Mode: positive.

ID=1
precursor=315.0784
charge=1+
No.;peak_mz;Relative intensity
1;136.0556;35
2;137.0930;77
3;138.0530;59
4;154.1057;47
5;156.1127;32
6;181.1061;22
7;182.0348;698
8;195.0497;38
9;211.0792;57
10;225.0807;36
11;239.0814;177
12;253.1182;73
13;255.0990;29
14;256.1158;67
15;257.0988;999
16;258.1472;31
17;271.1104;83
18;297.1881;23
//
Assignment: Best ion formula, uncertain: C10H16N2NaO8+. A better scan would help confirm this. Some main peaks are unassigned, so the spectrum may be mixed. Eluted at 2.0 min.

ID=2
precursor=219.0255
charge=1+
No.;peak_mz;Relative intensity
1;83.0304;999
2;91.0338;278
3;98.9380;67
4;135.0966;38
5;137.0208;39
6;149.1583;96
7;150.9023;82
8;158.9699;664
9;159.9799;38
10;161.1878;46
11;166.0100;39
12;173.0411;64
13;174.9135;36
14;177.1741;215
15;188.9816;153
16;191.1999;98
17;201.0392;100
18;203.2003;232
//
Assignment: Likely inorganic or metal-containing ion. A better scan would help confirm this. Eluted at 2.0 min.

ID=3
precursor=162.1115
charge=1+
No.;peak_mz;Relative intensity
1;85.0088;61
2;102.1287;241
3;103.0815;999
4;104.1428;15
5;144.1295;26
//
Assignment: Best ion formula, uncertain: C7H16NO3+. Some main peaks are unassigned, so the spectrum may be mixed. Eluted at 1.9 min.

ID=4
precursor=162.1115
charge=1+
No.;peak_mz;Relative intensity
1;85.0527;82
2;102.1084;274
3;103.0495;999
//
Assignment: Best ion formula, uncertain: C7H16NO3+. A better scan would help confirm this. Some main peaks are unassigned, so the spectrum may be mixed. Eluted at 2.1 min.

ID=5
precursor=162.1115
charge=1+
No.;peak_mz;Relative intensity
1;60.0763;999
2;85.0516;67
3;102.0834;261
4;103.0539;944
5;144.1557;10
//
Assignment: Best ion formula, uncertain: C7H16NO3+. A better scan would help confirm this. Some main peaks are unassigned, so the spectrum may be mixed. Eluted at 2.1 min.

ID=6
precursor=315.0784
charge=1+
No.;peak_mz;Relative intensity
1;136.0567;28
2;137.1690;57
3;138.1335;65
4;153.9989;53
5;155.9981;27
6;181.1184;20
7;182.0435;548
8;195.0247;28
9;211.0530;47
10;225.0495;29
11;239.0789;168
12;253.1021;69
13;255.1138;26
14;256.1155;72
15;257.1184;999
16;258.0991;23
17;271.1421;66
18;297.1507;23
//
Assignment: Composition C10H16N2NaO8+; not identified further. A better scan would help confirm this. Some main peaks are unassigned, so the spectrum may be mixed. Eluted at 2.0 min.

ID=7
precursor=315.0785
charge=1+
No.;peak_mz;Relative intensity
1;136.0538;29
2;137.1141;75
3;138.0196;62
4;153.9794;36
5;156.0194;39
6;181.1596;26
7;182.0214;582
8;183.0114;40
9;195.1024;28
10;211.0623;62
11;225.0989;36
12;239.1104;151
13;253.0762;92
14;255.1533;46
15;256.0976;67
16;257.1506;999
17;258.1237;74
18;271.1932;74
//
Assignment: Composition C10H16N2NaO8+; not identified further. A better scan would help confirm this. Some main peaks are unassigned, so the spectrum may be mixed. Eluted at 2.0 min.

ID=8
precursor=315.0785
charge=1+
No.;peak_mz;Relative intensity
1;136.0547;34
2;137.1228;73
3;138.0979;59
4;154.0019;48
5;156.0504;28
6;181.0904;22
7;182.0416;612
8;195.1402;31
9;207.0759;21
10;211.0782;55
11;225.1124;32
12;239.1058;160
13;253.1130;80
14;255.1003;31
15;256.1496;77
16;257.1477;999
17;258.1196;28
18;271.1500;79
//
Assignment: Best ion formula, uncertain: C10H16N2NaO8+. A better scan would help confirm this. Some main peaks are unassigned, so the spectrum may be mixed. Eluted at 2.1 min.

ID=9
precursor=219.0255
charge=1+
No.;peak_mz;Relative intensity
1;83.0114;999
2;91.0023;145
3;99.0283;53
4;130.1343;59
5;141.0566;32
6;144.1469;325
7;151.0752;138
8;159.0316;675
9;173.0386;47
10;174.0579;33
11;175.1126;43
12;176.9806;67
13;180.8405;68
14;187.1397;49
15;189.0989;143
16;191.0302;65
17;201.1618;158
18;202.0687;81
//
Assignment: Likely inorganic or metal-containing ion. A better scan would help confirm this. Eluted at 2.0 min.

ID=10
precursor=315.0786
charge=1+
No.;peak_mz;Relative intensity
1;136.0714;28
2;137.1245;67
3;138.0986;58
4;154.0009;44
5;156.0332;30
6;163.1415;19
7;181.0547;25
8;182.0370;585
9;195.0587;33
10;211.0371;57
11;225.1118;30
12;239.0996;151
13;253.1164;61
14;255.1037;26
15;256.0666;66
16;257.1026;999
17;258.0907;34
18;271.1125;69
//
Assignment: Best ion formula, uncertain: C10H16N2NaO8+. A better scan would help confirm this. Some main peaks are unassigned, so the spectrum may be mixed. Eluted at 2.1 min.

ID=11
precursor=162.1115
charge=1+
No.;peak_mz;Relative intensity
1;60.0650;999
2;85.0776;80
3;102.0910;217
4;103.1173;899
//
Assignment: Best ion formula, uncertain: C7H16NO3+. A better scan would help confirm this. Some main peaks are unassigned, so the spectrum may be mixed. Eluted at 1.9 min.

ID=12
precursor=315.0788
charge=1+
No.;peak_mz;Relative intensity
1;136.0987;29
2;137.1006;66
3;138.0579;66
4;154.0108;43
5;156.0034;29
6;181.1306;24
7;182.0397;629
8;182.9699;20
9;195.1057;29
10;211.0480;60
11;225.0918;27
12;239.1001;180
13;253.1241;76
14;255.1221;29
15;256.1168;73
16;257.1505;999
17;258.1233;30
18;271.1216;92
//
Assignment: Best ion formula, uncertain: C10H16N2NaO8+. A better scan would help confirm this. Some main peaks are unassigned, so the spectrum may be mixed. Eluted at 1.9 min.

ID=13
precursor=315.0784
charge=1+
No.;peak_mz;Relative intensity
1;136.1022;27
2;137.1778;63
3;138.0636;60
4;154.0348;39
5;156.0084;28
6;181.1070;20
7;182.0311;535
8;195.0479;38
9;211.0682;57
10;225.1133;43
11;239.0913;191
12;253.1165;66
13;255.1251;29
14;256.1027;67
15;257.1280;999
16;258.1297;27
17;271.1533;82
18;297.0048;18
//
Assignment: Best ion formula, uncertain: C10H16N2NaO8+. A better scan would help confirm this. Some main peaks are unassigned, so the spectrum may be mixed. Eluted at 2.0 min.

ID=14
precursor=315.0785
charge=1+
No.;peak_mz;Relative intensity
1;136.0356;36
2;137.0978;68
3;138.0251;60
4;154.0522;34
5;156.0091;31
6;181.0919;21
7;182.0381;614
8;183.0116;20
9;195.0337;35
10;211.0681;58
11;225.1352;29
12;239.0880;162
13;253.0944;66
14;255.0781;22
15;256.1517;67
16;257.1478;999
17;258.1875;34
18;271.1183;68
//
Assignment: Best ion formula, uncertain: C10H16N2NaO8+. A better scan would help confirm this. Some main peaks are unassigned, so the spectrum may be mixed. Eluted at 2.1 min.

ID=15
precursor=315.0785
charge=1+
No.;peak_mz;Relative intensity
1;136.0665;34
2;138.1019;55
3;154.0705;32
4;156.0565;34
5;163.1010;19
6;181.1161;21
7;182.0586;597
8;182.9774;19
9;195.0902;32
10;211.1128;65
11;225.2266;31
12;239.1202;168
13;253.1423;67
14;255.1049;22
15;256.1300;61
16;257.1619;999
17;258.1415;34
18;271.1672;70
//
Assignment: Best ion formula, uncertain: C10H16N2NaO8+. A better scan would help confirm this. Some main peaks are unassigned, so the spectrum may be mixed. Eluted at 2.1 min.

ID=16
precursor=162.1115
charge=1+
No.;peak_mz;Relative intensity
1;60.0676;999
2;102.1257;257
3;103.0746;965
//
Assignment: Best ion formula, uncertain: C7H16NO3+. Some main peaks are unassigned, so the spectrum may be mixed. Eluted at 2.1 min.

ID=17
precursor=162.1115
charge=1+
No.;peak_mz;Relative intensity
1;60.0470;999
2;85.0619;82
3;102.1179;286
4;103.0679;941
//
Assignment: Best ion formula, uncertain: C7H16NO3+. A better scan would help confirm this. Some main peaks are unassigned, so the spectrum may be mixed. Eluted at 2.0 min.

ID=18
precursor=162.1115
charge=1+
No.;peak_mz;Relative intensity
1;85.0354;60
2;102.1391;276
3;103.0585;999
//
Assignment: Best ion formula, uncertain: C7H16NO3+. A better scan would help confirm this. Some main peaks are unassigned, so the spectrum may be mixed. Eluted at 2.0 min.

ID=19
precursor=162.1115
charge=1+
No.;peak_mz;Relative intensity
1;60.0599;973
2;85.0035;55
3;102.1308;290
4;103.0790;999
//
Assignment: Best ion formula, uncertain: C7H16NO3+. A better scan would help confirm this. Some main peaks are unassigned, so the spectrum may be mixed. Eluted at 2.1 min.

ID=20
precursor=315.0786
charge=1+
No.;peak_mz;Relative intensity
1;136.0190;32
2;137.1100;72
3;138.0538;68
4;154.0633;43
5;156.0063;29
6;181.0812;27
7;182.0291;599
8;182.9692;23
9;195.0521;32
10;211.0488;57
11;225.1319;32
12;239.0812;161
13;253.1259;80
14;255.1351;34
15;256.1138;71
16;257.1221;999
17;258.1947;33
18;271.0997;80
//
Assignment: Composition C10H16N2NaO8+; not identified further. A better scan would help confirm this. Some main peaks are unassigned, so the spectrum may be mixed. Eluted at 1.9 min.

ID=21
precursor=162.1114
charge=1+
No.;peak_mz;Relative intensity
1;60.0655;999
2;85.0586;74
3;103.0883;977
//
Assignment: Best ion formula, uncertain: C7H16NO3+. A better scan would help confirm this. Some main peaks are unassigned, so the spectrum may be mixed. Eluted at 2.0 min.

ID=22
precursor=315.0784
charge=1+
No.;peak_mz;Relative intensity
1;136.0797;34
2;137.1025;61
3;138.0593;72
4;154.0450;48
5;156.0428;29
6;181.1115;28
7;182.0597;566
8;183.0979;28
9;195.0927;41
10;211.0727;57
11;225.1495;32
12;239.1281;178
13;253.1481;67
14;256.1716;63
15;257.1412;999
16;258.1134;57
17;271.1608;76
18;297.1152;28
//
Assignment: Best ion formula, uncertain: C10H16N2NaO8+. A better scan would help confirm this. Some main peaks are unassigned, so the spectrum may be mixed. Eluted at 2.0 min.

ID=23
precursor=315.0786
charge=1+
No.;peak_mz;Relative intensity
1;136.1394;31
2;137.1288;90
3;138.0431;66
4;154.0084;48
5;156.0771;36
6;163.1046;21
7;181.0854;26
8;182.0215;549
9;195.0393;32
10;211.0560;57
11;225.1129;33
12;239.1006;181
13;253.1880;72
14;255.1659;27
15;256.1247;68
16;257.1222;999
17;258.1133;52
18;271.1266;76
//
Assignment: Composition C10H16N2NaO8+; not identified further. A better scan would help confirm this. Some main peaks are unassigned, so the spectrum may be mixed. Eluted at 2.0 min.

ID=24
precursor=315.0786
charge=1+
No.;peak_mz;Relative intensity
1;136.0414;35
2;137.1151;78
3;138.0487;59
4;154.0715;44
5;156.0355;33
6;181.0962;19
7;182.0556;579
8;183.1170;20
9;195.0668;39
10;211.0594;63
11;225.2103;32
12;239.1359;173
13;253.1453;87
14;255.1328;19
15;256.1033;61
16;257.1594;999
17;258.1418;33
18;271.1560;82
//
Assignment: Composition C10H16N2NaO8+; not identified further. A better scan would help confirm this. Some main peaks are unassigned, so the spectrum may be mixed. Eluted at 1.9 min.

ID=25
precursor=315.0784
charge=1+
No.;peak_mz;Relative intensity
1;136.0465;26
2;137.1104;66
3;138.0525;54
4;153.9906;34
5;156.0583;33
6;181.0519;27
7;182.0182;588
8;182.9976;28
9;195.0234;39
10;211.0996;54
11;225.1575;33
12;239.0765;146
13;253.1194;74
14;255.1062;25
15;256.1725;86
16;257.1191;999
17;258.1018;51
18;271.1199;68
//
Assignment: Composition C10H16N2NaO8+; not identified further. A better scan would help confirm this. Some main peaks are unassigned, so the spectrum may be mixed. Eluted at 2.0 min.

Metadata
Sample origin: Homo sapiens
Acquired on: LTQ Orbitrap Velos (Thermo Scientific)
Study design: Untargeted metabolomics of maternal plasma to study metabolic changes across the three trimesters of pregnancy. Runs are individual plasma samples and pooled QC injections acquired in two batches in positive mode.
Sample: material: maternal plasma
Project: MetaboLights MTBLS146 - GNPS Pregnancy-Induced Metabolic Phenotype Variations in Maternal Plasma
